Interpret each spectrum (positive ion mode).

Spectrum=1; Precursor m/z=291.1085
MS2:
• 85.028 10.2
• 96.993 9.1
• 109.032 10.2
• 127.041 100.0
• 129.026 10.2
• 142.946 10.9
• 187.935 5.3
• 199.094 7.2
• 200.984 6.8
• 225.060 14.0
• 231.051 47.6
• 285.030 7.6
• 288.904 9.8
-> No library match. Candidate ion formulas, none certain: C13H15N4O4+ (score 0.40, explains 59%). Eluted at 2.5 min.

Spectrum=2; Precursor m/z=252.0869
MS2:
• 84.956 7.6
• 88.044 9.7
• 91.053 20.2
• 91.073 7.6
• 91.095 7.9
• 99.019 12.0
• 134.045 100.0 = C4H8NO4+
• 135.047 5.6
• 136.050 9.7
• 137.131 6.7
• 147.048 8.2
• 156.959 5.3
• 158.965 5.0
• 161.064 5.3
• 177.061 7.0
• 207.083 6.2
• 207.979 7.3
• 225.066 7.3
• 227.935 8.8
• 234.080 38.4
• 241.050 7.0
• 252.084 63.0 = C12H14NO5+ precursor
-> Tentatively Phenylacetylaspartic acid, O=C(O)CC(NC(=O)Cc1ccccc1)C(=O)O (C12H13NO5, [M+H]+). Eluted at 3.0 min.
Candidates for C12H13NO5 [M+H]+, with the chance of each: Phenylacetylaspartic acid, O=C(O)CC(NC(=O)Cc1ccccc1)C(=O)O: 52%; other: 48%

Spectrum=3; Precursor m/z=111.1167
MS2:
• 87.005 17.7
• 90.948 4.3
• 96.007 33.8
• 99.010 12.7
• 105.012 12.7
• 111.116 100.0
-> Tentative composition C8H15+. Eluted at 3.2 min.

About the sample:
Sample origin: Citrus medica
Instrument: maXis 4G
Sample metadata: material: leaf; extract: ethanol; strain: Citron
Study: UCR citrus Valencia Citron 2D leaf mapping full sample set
